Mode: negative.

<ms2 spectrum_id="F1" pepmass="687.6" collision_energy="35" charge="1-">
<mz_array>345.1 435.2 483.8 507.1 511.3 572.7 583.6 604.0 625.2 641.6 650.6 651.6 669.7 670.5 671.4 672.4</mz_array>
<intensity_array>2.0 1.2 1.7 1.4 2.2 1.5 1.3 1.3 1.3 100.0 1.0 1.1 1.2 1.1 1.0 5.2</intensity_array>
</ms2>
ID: Likely inorganic or metal-containing ion. Confidence 0.65. RT 6140 s.

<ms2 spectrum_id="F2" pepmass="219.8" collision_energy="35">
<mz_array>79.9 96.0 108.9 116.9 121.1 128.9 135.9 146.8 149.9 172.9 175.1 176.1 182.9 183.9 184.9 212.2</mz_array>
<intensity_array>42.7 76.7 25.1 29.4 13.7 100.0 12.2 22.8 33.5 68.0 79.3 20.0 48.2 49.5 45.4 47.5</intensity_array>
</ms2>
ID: Likely inorganic or metal-containing ion. Confidence 0.65. RT 4058 s.

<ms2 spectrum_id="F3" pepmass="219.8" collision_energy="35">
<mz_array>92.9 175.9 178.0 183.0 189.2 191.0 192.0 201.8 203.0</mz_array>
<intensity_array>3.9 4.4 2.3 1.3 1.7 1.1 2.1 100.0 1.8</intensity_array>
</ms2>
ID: Likely inorganic or metal-containing ion. Confidence 0.65. RT 4032 s.

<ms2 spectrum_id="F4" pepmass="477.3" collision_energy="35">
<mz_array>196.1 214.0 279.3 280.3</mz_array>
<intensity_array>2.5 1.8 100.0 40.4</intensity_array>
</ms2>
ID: Tentative composition C23H43NO7P-. What was isolated is the M+1 isotope of that ion. RT 4830 s.

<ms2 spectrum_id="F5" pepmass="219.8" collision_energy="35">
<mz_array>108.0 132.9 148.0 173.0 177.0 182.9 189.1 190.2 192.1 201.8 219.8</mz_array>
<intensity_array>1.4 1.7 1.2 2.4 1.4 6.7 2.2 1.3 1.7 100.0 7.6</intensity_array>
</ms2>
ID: Likely inorganic or metal-containing ion. Confidence 0.65. RT 4230 s.

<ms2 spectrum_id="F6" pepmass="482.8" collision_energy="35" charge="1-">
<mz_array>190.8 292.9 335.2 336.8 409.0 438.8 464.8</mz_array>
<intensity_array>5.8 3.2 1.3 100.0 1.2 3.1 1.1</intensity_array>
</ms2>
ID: Likely inorganic or metal-containing ion. Confidence 0.65. RT 6332 s.

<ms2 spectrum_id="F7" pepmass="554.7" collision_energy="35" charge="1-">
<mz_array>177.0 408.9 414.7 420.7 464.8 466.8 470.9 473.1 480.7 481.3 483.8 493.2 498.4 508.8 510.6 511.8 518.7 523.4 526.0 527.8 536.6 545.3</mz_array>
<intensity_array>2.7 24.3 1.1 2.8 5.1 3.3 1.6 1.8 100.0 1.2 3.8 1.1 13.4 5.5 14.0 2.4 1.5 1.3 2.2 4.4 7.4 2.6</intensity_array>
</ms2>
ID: Likely inorganic or metal-containing ion. Confidence 0.65. RT 6330 s.

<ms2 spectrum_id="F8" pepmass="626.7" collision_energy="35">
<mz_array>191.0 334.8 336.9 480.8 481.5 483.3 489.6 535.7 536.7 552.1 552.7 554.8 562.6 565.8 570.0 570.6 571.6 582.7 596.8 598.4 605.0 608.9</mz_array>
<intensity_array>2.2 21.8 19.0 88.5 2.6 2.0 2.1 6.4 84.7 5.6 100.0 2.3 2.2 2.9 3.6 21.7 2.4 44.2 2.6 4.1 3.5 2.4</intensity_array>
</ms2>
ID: Likely inorganic or metal-containing ion. Confidence 0.65. RT 6310 s.

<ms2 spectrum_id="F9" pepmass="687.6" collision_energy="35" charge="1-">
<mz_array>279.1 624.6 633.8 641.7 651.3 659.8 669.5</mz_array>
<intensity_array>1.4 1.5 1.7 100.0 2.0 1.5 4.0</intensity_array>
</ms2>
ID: Likely inorganic or metal-containing ion. Confidence 0.65. RT 6265 s.

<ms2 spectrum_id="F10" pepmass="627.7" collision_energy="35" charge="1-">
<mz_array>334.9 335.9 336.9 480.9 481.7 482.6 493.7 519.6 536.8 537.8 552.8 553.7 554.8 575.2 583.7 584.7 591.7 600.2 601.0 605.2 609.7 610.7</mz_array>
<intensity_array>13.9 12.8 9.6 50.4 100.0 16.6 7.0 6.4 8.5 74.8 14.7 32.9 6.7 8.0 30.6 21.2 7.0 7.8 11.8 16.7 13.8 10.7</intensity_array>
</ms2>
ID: Likely inorganic or metal-containing ion. Confidence 0.65. RT 6320 s.

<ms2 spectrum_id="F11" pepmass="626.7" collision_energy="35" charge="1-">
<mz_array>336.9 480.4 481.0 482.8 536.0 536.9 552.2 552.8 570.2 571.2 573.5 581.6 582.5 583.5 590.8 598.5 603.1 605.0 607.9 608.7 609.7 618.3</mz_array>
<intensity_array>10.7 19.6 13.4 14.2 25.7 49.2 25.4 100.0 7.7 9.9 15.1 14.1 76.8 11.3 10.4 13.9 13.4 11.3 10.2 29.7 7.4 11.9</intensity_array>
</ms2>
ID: Likely inorganic or metal-containing ion. Confidence 0.65. RT 6345 s.

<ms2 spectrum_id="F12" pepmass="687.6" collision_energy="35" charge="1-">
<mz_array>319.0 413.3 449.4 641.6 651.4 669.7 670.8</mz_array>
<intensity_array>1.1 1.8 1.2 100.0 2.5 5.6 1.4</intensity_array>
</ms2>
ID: Likely inorganic or metal-containing ion. Confidence 0.65. RT 6217 s.

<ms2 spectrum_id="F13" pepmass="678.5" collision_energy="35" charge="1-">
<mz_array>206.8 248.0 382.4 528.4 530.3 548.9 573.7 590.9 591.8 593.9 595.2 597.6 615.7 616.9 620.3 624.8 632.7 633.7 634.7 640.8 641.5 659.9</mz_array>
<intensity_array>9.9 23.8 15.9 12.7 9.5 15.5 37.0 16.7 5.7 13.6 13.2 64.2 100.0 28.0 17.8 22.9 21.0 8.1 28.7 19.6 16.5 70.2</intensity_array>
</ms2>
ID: Likely inorganic or metal-containing ion. Confidence 0.65. RT 6170 s.

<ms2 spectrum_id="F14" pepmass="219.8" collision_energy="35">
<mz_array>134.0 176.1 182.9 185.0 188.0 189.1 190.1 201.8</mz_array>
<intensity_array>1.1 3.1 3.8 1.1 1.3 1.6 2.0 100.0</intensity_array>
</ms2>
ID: Likely inorganic or metal-containing ion. Confidence 0.65. RT 4258 s.

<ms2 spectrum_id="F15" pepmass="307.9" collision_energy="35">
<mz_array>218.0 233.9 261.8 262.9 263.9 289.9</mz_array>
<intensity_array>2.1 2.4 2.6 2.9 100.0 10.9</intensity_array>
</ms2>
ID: Likely inorganic or metal-containing ion. Confidence 0.65. RT 6329 s.

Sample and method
Listed for the study as a whole: food metagenome, blank sample
Acquired on: LTQ-FT (Thermo Fisher Scientific)
Sample: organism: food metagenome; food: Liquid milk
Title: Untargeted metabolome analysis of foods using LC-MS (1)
